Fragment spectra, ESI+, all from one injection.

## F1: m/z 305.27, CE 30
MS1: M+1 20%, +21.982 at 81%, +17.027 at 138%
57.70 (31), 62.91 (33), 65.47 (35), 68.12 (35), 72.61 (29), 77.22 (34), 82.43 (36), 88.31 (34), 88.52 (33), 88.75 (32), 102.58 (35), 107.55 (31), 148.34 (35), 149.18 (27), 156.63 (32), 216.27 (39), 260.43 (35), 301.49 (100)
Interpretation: Composition C17H37O4+; not identified further. A better scan would help confirm this. Observed at 1312 s.

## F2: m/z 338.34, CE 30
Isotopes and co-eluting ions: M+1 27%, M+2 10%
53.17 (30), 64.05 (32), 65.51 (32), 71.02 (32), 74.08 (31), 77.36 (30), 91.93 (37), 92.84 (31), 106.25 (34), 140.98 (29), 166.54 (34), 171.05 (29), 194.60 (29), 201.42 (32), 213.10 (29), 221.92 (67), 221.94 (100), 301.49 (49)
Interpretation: Composition C22H44NO+; not identified further. A better scan would help confirm this. Observed at 1332 s.

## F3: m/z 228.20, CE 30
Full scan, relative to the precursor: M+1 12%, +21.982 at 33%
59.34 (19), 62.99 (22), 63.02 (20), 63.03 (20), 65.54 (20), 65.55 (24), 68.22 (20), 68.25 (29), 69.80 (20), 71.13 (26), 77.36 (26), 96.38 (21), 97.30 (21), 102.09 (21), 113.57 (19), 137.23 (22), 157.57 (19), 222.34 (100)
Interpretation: Composition C13H26NO2+; not identified further. A better scan would help confirm this. Observed at 1330 s.

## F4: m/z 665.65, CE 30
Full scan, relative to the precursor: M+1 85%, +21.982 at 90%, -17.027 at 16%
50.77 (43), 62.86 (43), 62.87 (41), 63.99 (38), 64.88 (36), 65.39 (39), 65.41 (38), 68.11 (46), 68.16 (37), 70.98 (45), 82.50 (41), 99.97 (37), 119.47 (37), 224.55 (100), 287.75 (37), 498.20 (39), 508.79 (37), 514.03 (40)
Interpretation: Best ion formula, uncertain: C42H85N2O3+. A better scan would help confirm this. Observed at 1310 s.

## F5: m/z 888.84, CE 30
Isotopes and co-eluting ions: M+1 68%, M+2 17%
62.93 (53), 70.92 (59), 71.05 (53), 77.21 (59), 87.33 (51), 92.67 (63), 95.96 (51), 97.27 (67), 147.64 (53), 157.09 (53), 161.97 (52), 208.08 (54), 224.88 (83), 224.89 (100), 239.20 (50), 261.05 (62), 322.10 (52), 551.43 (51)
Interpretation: Best ion formula, uncertain: C55H111NNaO5+. This ion alone may not settle the call. Observed at 1342 s.

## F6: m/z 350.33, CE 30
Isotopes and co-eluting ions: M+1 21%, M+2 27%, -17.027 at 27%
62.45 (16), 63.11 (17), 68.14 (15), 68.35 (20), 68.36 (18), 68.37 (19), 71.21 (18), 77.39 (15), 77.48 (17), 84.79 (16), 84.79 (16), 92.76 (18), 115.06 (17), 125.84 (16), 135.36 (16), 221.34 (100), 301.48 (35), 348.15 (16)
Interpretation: Composition C19H44NO4+; not identified further. A better scan would help confirm this. Observed at 1310 s.

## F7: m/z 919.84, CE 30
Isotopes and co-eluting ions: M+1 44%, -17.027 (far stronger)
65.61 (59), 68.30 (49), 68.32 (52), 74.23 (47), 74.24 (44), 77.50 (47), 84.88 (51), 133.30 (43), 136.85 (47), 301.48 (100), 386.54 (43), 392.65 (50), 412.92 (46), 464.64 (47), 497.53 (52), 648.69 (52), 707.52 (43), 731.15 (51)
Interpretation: Best ion formula, uncertain: C58H112NO6+. What was isolated is the M+1 isotope of that ion. Observed at 1299 s.

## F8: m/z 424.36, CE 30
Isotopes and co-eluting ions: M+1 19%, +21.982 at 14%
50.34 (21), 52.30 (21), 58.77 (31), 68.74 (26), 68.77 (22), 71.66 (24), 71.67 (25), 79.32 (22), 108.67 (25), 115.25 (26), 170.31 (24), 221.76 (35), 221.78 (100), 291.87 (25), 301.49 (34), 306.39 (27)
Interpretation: Composition C22H50NO6+; not identified further. A better scan would help confirm this. Observed at 1312 s.

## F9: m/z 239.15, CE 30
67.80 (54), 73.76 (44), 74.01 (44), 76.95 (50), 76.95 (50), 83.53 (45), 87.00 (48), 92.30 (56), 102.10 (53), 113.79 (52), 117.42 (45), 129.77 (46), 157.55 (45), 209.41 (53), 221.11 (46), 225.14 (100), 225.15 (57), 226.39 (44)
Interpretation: Composition C10H23O6+; not identified further. A better scan would help confirm this. The spectrum may be mixed. Observed at 1316 s.

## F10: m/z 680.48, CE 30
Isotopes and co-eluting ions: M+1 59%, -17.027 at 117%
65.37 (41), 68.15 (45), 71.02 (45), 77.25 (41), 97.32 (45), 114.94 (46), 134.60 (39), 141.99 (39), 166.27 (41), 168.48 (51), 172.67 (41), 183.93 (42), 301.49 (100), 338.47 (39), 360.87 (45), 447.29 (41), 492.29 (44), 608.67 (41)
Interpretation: Best ion formula, uncertain: C42H67NO4P+. This ion alone may not settle the call. Observed at 1318 s.

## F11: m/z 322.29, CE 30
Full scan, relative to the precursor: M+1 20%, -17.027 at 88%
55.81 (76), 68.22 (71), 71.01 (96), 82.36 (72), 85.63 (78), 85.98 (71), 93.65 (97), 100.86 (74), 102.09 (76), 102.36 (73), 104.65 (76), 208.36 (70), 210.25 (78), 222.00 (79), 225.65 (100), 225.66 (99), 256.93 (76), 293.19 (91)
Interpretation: Composition C17H40NO4+; not identified further. A better scan would help confirm this. Observed at 1307 s.

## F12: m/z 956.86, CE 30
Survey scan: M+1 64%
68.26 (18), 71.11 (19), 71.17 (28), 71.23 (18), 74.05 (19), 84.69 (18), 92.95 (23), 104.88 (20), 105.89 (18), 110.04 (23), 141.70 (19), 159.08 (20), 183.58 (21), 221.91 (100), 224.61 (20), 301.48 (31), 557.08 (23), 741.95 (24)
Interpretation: Best ion formula, uncertain: C59H115NNaO6+. This ion alone may not settle the call. Observed at 1327 s.

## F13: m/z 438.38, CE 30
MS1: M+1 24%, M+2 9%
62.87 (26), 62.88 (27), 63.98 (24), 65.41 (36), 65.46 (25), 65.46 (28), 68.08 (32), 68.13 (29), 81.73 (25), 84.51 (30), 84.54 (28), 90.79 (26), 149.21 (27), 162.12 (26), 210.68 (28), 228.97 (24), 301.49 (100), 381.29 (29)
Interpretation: Composition C23H52NO6+; not identified further. A better scan would help confirm this. Observed at 1318 s.

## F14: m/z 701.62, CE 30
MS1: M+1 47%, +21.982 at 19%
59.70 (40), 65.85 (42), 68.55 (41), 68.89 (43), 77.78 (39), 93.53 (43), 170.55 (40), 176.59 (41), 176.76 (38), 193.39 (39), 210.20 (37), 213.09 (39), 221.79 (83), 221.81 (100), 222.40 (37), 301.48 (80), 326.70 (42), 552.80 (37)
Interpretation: Composition C42H82N2NaO4+; not identified further. This ion alone may not settle the call. Observed at 1320 s.

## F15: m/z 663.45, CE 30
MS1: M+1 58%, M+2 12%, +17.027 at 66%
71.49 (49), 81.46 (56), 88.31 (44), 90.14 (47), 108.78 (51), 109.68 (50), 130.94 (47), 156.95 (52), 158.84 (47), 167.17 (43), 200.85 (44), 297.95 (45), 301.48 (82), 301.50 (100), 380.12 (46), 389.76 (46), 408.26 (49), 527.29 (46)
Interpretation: Best ion formula, uncertain: C42H64O4P+. A better scan would help confirm this. Observed at 1317 s.

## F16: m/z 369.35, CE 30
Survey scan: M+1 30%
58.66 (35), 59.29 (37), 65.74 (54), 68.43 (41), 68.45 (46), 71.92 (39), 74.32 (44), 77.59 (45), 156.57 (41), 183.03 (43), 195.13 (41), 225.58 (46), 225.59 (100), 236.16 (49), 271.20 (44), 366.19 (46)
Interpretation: Composition C27H45+; not identified further. A better scan would help confirm this. Observed at 1319 s.

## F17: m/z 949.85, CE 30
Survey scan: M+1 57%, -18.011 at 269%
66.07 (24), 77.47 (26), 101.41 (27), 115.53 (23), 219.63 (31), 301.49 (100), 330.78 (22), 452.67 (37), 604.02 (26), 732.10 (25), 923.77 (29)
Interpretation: Best ion formula, uncertain: C61H114NaO5+. This ion alone may not settle the call. Observed at 1328 s.

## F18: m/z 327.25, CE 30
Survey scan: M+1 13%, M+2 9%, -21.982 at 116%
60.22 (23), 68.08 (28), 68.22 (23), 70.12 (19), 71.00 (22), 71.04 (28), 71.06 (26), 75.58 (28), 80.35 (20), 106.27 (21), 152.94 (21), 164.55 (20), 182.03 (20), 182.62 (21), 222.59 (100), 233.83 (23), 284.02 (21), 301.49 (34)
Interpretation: Composition C17H36NaO4+; not identified further. This ion alone may not settle the call. Observed at 1313 s.

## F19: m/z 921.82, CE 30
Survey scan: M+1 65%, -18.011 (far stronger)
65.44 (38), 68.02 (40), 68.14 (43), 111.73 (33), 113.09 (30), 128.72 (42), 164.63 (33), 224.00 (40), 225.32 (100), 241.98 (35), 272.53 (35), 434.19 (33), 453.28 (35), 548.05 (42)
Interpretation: Best ion formula, uncertain: C59H110NaO5+. This ion alone may not settle the call. Observed at 1305 s.

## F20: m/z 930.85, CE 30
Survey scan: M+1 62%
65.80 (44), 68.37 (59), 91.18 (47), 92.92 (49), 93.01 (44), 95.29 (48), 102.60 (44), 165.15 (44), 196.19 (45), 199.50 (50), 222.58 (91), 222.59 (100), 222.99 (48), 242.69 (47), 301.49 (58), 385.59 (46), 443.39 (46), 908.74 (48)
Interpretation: Composition C57H113NNaO6+; not identified further. This ion alone may not settle the call. Observed at 1325 s.

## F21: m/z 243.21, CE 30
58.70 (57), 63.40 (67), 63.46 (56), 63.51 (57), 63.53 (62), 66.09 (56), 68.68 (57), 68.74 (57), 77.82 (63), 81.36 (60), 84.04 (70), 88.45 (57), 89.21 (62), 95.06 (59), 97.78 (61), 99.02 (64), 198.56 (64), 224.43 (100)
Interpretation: Composition C18H27+; not identified further. A better scan would help confirm this. The spectrum may be mixed. Observed at 1317 s.

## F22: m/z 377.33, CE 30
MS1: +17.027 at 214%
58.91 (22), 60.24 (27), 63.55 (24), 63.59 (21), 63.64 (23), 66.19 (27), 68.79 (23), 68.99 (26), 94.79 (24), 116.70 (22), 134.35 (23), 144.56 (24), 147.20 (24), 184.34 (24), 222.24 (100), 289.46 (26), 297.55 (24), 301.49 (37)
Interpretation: Composition C21H45O5+; not identified further. This ion alone may not settle the call. Observed at 1341 s.

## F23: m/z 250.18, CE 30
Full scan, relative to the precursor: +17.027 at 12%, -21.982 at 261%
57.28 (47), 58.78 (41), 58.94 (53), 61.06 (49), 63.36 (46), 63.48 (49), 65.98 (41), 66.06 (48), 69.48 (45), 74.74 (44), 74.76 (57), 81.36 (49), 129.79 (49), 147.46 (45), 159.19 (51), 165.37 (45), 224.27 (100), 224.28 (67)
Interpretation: Composition C13H25NNaO2+; not identified further. This ion alone may not settle the call. Observed at 1313 s.

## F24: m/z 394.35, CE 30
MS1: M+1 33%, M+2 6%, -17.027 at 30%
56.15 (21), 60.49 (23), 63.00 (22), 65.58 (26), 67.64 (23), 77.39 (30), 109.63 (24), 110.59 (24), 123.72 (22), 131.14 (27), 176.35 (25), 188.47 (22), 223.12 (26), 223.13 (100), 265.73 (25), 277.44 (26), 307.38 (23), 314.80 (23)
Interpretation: Composition C21H48NO5+; not identified further. A better scan would help confirm this. Observed at 1311 s.

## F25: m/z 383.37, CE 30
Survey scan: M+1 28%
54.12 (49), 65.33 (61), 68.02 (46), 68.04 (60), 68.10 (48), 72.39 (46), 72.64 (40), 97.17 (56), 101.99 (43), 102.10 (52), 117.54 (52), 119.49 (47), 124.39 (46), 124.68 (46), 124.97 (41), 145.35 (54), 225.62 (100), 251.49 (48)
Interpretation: Composition C28H47+; not identified further. A better scan would help confirm this. Observed at 1325 s.

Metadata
MS platform: Thermo Q Exactive HF-X Orbitrap
Preparation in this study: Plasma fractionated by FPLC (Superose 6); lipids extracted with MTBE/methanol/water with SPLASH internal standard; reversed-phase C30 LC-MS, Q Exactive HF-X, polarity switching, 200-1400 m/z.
Study design: Lipidomics of plasma lipoprotein fractions separated by size exclusion chromatography from transgenic mice carrying human PNPLA3 I148M or wild-type PNPLA3. The aim is to compare triglyceride abundance across VLDL fractions to assess VLDL secretion differences.
This injection: method: reversed phase C30, polarity switching; run type: pooled QC; chromatography: Reversed phase; Thermo Accucore C30 (150 x 2.1 mm, 2.6 µm); sec fraction: QC Pool
Dataset: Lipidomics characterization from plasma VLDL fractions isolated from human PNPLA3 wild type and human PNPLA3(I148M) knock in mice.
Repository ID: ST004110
